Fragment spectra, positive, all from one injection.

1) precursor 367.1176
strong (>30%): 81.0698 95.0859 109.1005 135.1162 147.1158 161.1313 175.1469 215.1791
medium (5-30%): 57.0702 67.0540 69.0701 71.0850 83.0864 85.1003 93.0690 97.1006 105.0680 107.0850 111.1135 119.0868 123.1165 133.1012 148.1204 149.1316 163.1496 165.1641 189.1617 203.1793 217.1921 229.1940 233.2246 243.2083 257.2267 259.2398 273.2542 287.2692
Tentative formulas, best first: C21H19O6+ (72% of fragment height). If C21H19O6+: assigned ions: 133.1012 C10H13+, 107.0850 C8H11+, 95.0859 C7H11+, 93.0690 C7H9+, 81.0698 C6H9+, 71.0850 C5H11+, 69.0701 C5H9+, 67.0540 C5H7+, 57.0702 C4H9+. Retention 10.6 min.

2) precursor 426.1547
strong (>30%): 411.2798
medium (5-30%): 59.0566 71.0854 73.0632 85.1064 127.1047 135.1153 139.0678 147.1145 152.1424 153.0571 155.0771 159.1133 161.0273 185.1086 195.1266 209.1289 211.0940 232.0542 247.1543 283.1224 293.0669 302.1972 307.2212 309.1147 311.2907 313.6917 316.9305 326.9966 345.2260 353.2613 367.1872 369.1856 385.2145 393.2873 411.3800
By mass alone: 152.1424 C10H18N+, 71.0854 C5H11+. Retention 10.3 min.

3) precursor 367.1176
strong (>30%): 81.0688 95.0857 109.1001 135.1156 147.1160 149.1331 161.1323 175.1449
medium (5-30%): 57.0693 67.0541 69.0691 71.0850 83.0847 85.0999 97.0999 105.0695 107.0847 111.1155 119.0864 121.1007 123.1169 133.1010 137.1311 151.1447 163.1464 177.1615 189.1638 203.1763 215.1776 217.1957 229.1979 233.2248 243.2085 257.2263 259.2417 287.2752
Tentative formulas, best first: C21H19O6+ (70% of fragment height). Top candidate: [M+H]+ of C21H18O6. If C21H19O6+: peaks explained: 133.1010 C10H13+, 121.1007 C9H13+, 107.0847 C8H11+, 105.0695 C8H9+, 95.0857 C7H11+, 83.0847 C6H11+, 81.0688 C6H9+, 71.0850 C5H11+, 69.0691 C5H9+, 67.0541 C5H7+, 57.0693 C4H9+. Retention 10.4 min.

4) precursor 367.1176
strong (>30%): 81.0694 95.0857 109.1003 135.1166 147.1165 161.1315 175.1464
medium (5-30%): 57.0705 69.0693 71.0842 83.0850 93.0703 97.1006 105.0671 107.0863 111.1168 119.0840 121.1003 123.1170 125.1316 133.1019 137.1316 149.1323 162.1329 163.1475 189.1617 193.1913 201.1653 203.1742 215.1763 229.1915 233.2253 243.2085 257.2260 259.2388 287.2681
Tentative formulas, best first: C21H19O6+ (71% of fragment height). Top candidate: [M+H]+ of C21H18O6. If C21H19O6+: fragments: 121.1003 C9H13+, 95.0857 C7H11+, 93.0703 C7H9+, 83.0850 C6H11+, 81.0694 C6H9+, 69.0693 C5H9+, 57.0705 C4H9+. Retention 10.2 min.

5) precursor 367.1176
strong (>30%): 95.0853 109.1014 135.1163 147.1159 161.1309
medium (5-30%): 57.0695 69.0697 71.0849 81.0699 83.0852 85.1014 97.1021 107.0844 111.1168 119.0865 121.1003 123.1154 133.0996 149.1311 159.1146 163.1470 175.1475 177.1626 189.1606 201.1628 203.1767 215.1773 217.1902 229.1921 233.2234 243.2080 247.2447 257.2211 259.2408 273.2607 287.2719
By mass alone: 163.1470 C12H19+, 147.1159 C11H15+, 135.1163 C10H15+, 121.1003 C9H13+, 111.1168 C8H15+, 109.1014 C8H13+, 107.0844 C8H11+, 95.0853 C7H11+, 85.1014 C6H13+, 83.0852 C6H11+, 81.0699 C6H9+, 71.0849 C5H11+, 69.0697 C5H9+, 57.0695 C4H9+. Retention 10.1 min.

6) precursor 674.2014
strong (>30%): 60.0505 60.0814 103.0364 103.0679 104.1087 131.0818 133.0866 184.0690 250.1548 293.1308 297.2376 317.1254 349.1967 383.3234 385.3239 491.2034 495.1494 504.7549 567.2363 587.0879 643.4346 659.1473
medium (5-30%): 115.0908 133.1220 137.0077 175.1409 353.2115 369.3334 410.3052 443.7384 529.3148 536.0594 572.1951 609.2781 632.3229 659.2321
By mass alone: 133.1220 C7H17O2+, 60.0814 C3H10N+. Retention 10.7 min.

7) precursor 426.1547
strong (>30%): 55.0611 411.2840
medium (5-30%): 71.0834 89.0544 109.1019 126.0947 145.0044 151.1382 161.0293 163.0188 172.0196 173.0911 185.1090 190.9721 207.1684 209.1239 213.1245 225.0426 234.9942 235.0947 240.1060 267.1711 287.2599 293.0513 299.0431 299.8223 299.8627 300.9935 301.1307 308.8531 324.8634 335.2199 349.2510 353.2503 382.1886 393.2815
By mass alone: 173.0911 C7H13N2O3+, 109.1019 C8H13+. Retention 10.3 min.

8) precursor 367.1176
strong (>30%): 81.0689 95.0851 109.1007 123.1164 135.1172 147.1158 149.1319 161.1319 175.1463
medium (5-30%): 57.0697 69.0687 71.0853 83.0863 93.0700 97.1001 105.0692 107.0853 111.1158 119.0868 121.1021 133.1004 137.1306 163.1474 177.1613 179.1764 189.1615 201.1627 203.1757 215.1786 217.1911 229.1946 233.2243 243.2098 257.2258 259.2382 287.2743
Tentative formulas, best first: C21H19O6+ (71% of fragment height); C13H23N2O8S+ (75% of fragment height). Top candidate: [M+H]+ of C21H18O6. If C21H19O6+: peaks explained: 133.1004 C10H13+, 107.0853 C8H11+, 105.0692 C8H9+, 95.0851 C7H11+, 93.0700 C7H9+, 81.0689 C6H9+, 71.0853 C5H11+, 69.0687 C5H9+, 57.0697 C4H9+. Retention 10.0 min.

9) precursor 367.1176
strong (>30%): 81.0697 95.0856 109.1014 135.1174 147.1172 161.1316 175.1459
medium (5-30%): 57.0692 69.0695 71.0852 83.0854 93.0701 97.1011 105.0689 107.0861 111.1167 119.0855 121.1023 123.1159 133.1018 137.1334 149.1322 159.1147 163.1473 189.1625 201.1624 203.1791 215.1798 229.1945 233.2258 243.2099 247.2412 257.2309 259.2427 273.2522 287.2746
By mass alone: 163.1473 C12H19+, 161.1316 C12H17+, 149.1322 C11H17+, 147.1172 C11H15+, 135.1174 C10H15+, 133.1018 C10H13+, 123.1159 C9H15+, 119.0855 C9H11+, 111.1167 C8H15+, 109.1014 C8H13+, 107.0861 C8H11+, 105.0689 C8H9+, 97.1011 C7H13+, 95.0856 C7H11+, 93.0701 C7H9+, 83.0854 C6H11+, 81.0697 C6H9+, 71.0852 C5H11+, 69.0695 C5H9+, 57.0692 C4H9+. Tentative formulas, best first: C22H23OS2+ (82% of fragment height). Retention 10.6 min.

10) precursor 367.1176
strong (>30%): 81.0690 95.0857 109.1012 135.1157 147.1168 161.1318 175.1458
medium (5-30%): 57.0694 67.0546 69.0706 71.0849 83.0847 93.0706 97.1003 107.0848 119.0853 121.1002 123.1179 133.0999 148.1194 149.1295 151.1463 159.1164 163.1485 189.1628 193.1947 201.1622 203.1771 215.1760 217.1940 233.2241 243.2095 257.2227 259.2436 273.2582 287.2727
By mass alone: 163.1485 C12H19+, 161.1318 C12H17+, 159.1164 C12H15+, 147.1168 C11H15+, 135.1157 C10H15+, 121.1002 C9H13+, 119.0853 C9H11+, 109.1012 C8H13+, 107.0848 C8H11+, 97.1003 C7H13+, 95.0857 C7H11+, 93.0706 C7H9+, 83.0847 C6H11+, 81.0690 C6H9+, 71.0849 C5H11+, 69.0706 C5H9+, 67.0546 C5H7+, 57.0694 C4H9+. Retention 10.2 min.

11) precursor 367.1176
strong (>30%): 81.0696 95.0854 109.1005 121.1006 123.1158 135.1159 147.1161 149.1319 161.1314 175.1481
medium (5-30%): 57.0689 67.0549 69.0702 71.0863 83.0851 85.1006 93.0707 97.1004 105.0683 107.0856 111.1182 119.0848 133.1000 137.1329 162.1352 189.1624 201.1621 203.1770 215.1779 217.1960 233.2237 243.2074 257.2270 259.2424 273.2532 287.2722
Tentative formulas, best first: C21H19O6+ (80% of fragment height); C22H23OS2+ (88% of fragment height). If C21H19O6+: main product ions: 133.1000 C10H13+, 121.1006 C9H13+, 119.0848 C9H11+, 107.0856 C8H11+, 95.0854 C7H11+, 83.0851 C6H11+, 81.0696 C6H9+, 71.0863 C5H11+, 69.0702 C5H9+, 67.0549 C5H7+, 57.0689 C4H9+. Retention 10.5 min.

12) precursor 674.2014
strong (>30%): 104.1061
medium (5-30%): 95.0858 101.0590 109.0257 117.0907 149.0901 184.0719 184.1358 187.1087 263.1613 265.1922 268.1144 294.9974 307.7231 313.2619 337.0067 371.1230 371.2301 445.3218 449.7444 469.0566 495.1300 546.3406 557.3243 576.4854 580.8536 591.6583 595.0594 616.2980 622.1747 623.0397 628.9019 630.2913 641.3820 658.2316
By mass alone: 104.1061 C5H14NO+, 95.0858 C7H11+. Retention 10.1 min.

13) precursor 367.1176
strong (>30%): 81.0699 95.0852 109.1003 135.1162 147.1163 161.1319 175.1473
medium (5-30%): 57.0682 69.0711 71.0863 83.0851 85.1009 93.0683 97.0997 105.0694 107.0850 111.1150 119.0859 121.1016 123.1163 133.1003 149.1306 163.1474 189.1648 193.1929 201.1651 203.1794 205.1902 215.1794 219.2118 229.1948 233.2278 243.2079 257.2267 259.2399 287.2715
Tentative formulas, best first: C21H19O6+ (68% of fragment height). Top candidate: [M+H]+ of C21H18O6. If C21H19O6+: assigned ions: 133.1003 C10H13+, 121.1016 C9H13+, 119.0859 C9H11+, 107.0850 C8H11+, 105.0694 C8H9+, 95.0852 C7H11+, 83.0851 C6H11+, 81.0699 C6H9+, 71.0863 C5H11+. Retention 10.3 min.

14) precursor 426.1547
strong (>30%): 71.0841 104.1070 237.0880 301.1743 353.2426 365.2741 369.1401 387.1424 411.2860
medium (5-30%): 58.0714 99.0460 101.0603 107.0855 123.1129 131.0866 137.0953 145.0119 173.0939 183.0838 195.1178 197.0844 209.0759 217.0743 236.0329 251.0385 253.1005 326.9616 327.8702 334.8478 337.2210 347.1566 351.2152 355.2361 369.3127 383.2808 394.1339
By mass alone: 107.0855 C8H11+, 104.1070 C5H14NO+, 101.0603 C5H9O2+. Retention 10.4 min.

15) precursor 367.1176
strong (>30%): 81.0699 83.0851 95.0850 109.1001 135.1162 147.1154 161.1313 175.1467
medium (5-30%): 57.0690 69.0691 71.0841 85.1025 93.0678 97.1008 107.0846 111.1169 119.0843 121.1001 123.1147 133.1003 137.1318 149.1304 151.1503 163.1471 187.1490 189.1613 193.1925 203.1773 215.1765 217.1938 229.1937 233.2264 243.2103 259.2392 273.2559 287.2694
By mass alone: 163.1471 C12H19+, 161.1313 C12H17+, 137.1318 C10H17+, 135.1162 C10H15+, 133.1003 C10H13+, 121.1001 C9H13+, 119.0843 C9H11+, 111.1169 C8H15+, 109.1001 C8H13+, 107.0846 C8H11+, 97.1008 C7H13+, 95.0850 C7H11+, 83.0851 C6H11+, 81.0699 C6H9+, 69.0691 C5H9+, 57.0690 C4H9+. Retention 10.4 min.

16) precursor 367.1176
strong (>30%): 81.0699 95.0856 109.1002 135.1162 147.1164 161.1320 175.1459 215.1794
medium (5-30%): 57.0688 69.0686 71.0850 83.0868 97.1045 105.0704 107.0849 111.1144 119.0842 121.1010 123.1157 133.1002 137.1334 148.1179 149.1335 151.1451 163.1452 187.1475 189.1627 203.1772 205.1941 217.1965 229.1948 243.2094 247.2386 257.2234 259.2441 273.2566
By mass alone: 161.1320 C12H17+, 147.1164 C11H15+, 135.1162 C10H15+, 133.1002 C10H13+, 123.1157 C9H15+, 121.1010 C9H13+, 109.1002 C8H13+, 107.0849 C8H11+, 105.0704 C8H9+, 95.0856 C7H11+, 81.0699 C6H9+, 71.0850 C5H11+, 57.0688 C4H9+. Retention 10.7 min.

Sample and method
Species: Homo sapiens
Acquired on: 6520 Quadrupole Time-of-Flight LC/MS
Preparation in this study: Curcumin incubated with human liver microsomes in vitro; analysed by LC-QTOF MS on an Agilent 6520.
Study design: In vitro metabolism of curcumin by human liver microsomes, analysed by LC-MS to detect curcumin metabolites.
Sample metadata: material: human liver microsomes; treatment: curcumin; setting: in vitro incubation
Title: curcumin metabolite by human liver microsomes in vitro
Tags: curcumin, metabolite
